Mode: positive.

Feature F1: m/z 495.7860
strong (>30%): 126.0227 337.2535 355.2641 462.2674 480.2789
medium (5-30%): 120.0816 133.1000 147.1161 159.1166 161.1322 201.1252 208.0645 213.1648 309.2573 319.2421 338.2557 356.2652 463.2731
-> Unassigned. Retention 4.0 min.

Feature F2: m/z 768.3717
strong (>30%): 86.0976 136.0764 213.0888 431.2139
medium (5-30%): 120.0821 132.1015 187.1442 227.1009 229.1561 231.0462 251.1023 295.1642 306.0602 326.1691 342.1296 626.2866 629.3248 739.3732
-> No confident match or formula. Retention 3.9 min.

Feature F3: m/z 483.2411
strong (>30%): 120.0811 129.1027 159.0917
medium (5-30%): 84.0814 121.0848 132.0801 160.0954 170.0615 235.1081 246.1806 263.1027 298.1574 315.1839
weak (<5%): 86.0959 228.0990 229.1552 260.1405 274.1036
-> Low-mass fragments fit 159.0917 C10H11N2+, 84.0814 C5H10N+. Retention 3.9 min.

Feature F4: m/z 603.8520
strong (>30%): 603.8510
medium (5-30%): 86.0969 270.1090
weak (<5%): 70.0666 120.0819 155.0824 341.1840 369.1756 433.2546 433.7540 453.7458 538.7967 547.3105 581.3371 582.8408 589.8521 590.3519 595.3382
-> Low-mass fragments fit 155.0824 C7H11N2O2+, 86.0969 C5H12N+. Retention 3.9 min.

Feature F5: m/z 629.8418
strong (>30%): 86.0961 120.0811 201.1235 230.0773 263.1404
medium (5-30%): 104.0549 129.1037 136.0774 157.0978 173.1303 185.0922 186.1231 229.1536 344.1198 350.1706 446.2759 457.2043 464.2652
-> Low-mass fragments fit 157.0978 C7H13N2O2+, 86.0961 C5H12N+. Retention 3.8 min.

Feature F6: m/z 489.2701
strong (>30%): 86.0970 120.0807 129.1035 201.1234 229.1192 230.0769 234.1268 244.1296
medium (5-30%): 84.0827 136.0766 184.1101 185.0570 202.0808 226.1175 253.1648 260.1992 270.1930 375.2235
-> Low-mass fragments fit 86.0970 C5H12N+. Retention 3.8 min.

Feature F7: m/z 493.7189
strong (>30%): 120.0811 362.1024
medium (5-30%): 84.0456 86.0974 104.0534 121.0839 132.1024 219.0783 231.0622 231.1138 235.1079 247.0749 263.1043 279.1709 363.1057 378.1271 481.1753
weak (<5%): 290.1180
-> Low-mass fragments fit 132.1024 C6H14NO2+. Retention 4.2 min.

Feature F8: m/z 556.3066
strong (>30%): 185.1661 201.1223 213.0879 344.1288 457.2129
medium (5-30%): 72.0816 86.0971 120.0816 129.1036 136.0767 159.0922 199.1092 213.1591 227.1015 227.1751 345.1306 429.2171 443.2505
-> Low-mass fragments fit 159.0922 C10H11N2+, 86.0971 C5H12N+, 72.0816 C4H10N+. Retention 4.2 min.

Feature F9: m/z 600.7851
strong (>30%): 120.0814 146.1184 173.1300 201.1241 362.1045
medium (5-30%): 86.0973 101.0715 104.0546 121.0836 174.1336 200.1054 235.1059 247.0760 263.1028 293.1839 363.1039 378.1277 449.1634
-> Low-mass fragments fit 146.1184 C7H16NO2+, 101.0715 C4H9N2O+, 86.0973 C5H12N+. Retention 4.7 min.

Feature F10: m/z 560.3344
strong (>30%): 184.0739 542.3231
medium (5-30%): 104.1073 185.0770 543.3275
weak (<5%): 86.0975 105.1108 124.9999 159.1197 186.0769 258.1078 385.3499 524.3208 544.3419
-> Probably LPC 20:4;O, C28H50NO8P, as [M+H]+. Retention 5.5 min.
Peaks: 184.0739 C5H15NO4P+; 104.1073 C5H14NO+

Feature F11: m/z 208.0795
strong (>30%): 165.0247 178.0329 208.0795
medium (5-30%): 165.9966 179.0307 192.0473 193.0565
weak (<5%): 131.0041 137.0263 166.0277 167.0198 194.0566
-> Tentative composition C11H14NOS+. The call may need more than this one scan. Retention 5.1 min.
Peaks: 208.0795 precursor; 193.0565 C10H11NOS+•; 178.0329 C9H8NOS+; 165.0247 C8H7NOS+•

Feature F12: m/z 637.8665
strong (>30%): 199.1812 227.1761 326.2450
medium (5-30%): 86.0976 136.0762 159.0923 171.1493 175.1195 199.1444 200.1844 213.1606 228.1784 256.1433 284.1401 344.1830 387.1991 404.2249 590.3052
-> Low-mass fragments fit 159.0923 C10H11N2+. Retention 3.9 min.

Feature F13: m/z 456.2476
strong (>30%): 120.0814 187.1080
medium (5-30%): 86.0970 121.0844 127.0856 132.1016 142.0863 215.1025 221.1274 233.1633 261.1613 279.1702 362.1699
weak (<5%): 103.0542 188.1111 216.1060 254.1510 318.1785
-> Low-mass fragments fit 86.0970 C5H12N+. Retention 4.5 min.

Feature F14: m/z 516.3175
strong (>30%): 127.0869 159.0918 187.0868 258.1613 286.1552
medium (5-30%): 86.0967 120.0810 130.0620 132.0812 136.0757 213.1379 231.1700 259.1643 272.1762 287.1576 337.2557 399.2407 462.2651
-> Low-mass fragments fit 159.0918 C10H11N2+, 132.0812 C9H10N+, 127.0869 C6H11N2O+, 86.0967 C5H12N+. Retention 3.9 min.

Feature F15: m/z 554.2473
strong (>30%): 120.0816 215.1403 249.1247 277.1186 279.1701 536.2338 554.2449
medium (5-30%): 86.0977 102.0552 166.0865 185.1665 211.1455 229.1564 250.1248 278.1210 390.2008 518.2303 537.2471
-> Low-mass fragments fit 102.0552 C4H8NO2+. Retention 4.1 min.

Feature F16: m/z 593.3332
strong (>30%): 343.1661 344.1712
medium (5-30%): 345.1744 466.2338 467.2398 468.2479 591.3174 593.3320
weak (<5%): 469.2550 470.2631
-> C33H45N4O6+; most likely C33H44N4O6 as [M+H]+. No structure assigned. Likely class: Tetrapyrroles and derivatives. Retention 4.2 min.
Candidates for C33H44N4O6 [M+H]+, with the chance of each: CCC1=C(C)C(=O)NC1CC1=NC(=Cc2[nH]c(CC3NC(=O)C(CC)C3C)c(C)c2CCC(=O)O)C(CCC(=O)O)=C1C (in silico) (0.12); CCC=C(C)C(Cc1[nH]c(C=C2N=C(CC3NC(=O)C(C)=C3CC)C(C)=C2CCC(=O)O)c(CCC(=O)O)c1C)NC=O (0.04); other (0.84)
Peaks: 593.3320 precursor; 466.2338 C26H32N3O5+; 343.1661 C19H23N2O4+

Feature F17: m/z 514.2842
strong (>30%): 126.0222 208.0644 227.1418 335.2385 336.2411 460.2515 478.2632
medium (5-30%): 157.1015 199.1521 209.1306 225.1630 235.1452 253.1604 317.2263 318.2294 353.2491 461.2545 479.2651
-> Tentatively 7-oxo-taurodeoxycholate, CC(CCC(=O)NCCS(=O)(=O)O)C1CCC2C3C(=O)CC4CC(O)CCC4(C)C3CC(O)C12C (C26H43NO7S, [M+H]+). Likely class: Steroids and steroid derivatives. Retention 4.3 min.
Candidates for C26H43NO7S [M+H]+, with the chance of each: 7-oxo-taurodeoxycholate, CC(CCC(=O)NCCS(=O)(=O)O)C1CCC2C3C(=O)CC4CC(O)CCC4(C)C3CC(O)C12C (0.51); other (0.49)
Peaks: 478.2632 C26H40NO5S+; 460.2515 C26H38NO4S+; 353.2491 C24H33O2+; 335.2385 C24H31O+; 318.2294 C16H32NO5+; 317.2263 C24H29+; 253.1604 C18H21O+; 208.0644 C7H14NO4S+; 199.1521 C12H23S+; 157.1015 C12H13+; 126.0222 C2H8NO3S+

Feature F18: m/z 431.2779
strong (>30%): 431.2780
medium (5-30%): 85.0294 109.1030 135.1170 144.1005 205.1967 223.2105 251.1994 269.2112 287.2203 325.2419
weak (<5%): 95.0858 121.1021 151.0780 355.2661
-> Tentatively cholic acid, CC(CCC(=O)O)C1CCC2C3C(O)CC4CC(O)CCC4(C)C3CC(O)C12C or a related isomer (C24H40O5, [M+Na]+). Retention 5.2 min.
Candidates for C24H40O5 [M+Na]+, with the chance of each: cholic acid, CC(CCC(=O)O)C1CCC2C3C(O)CC4CC(O)CCC4(C)C3CC(O)C12C (0.22); 3alpha,11beta,12beta-Trihydroxy-5beta-cholan-24-oic Acid, CC(CCC(=O)O)C1CCC2C3CCC4CC(O)CCC4(C)C3C(O)C(O)C12C (0.08); Muricholic acid, CC(CCC(=O)O)C1CCC2C3C(O)C(O)C4CC(O)CCC4(C)C3CCC12C (0.06); 3alpha,12alpha,16alpha-Trihydroxy-5beta-cholan-24-oic Acid, CC(CCC(=O)O)C1C(O)CC2C3CCC4CC(O)CCC4(C)C3CC(O)C21C (0.03); CC(CCC(=O)O)C1CCC2C3CCC4CC(O)CCC4(C)C3(O)C(O)CC12C (0.03); other (0.58)
Peaks: 431.2780 precursor; 269.2112 C16H29O3+; 251.1994 C14H28NaO2+; 205.1967 C15H25+; 135.1170 C10H15+; 121.1021 C9H13+; 95.0858 C7H11+; 85.0294 C4H5O2+

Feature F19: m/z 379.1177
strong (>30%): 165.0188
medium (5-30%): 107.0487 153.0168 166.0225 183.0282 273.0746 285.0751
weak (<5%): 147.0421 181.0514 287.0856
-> C22H19O6+; most likely C22H18O6 as [M+H]+. No structure assigned. A better scan would help confirm this. Retention 5.4 min.
Peaks: 165.0188 C8H5O4+; 107.0487 C7H7O+

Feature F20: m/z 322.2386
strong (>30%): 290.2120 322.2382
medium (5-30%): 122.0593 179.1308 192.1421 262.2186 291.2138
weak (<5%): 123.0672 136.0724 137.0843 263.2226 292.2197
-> C19H32NO3+; most likely C19H31NO3 as [M+H]+. No structure assigned. A better scan would help confirm this. Retention 4.8 min.
Candidates for C19H31NO3 [M+H]+, with the chance of each: Penicolinate D, COC(=O)c1ccc(CCCCCCCCCCC(C)O)cn1 (0.09); CCCCCCCCC1CCC(O)c2[nH]c(C)c(OC)c(=O)c21 (0.03); other (0.88)
Peaks: 322.2382 precursor; 290.2120 C18H28NO2+; 179.1308 C11H17NO+•

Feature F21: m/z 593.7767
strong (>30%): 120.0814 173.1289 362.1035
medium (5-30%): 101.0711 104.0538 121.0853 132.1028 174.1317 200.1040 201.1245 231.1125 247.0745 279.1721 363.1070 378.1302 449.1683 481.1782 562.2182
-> Low-mass fragments fit 173.1289 C8H17N2O2+, 132.1028 C6H14NO2+, 101.0711 C4H9N2O+. Retention 4.4 min.

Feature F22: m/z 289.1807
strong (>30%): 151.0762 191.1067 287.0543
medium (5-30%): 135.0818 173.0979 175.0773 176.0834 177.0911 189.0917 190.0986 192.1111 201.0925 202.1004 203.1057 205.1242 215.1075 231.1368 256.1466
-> C18H25O3+; most likely C18H24O3 as [M+H]+. No structure assigned. Retention 4.5 min.
Peaks: 256.1466 C17H20O2+•; 215.1075 C14H15O2+; 202.1004 C13H14O2+•; 201.0925 C13H13O2+; 191.1067 C12H15O2+; 190.0986 C12H14O2+•; 189.0917 C12H13O2+; 177.0911 C11H13O2+; 176.0834 C11H12O2+•; 151.0762 C9H11O2+; 135.0818 C9H11O+

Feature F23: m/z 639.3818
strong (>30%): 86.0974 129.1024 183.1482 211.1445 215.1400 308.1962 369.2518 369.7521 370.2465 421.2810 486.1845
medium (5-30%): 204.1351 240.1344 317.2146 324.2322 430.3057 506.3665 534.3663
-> No confident match or formula. Retention 4.2 min.

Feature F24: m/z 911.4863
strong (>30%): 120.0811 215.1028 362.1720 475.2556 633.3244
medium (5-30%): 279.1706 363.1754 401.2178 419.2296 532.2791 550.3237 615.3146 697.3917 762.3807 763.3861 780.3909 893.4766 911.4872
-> C45H67N8O12+; most likely C45H66N8O12 as [M+H]+. No structure assigned. Retention 4.5 min.
Peaks: 911.4872 precursor; 893.4766 C45H65N8O11+; 763.3861 C43H51N6O7+; 762.3807 C36H54N6O12+•; 532.2791 C26H38N5O7+; 401.2178 C20H33O8+; 362.1720 C18H24N3O5+; 279.1706 C15H23N2O3+; 215.1028 C9H15N2O4+

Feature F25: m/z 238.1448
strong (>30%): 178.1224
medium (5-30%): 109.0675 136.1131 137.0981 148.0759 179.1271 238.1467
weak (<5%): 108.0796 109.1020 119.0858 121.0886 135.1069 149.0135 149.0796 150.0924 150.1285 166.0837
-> C13H20NO3+; most likely C13H19NO3 as [M+H]+. No structure assigned. Retention 5.0 min.
Peaks: 238.1467 precursor; 178.1224 C11H16NO+; 150.1285 C10H16N+; 148.0759 C9H10NO+; 136.1131 C9H14N+; 119.0858 C9H11+

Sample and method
Species: Mus musculus
Instrument: impact
Method: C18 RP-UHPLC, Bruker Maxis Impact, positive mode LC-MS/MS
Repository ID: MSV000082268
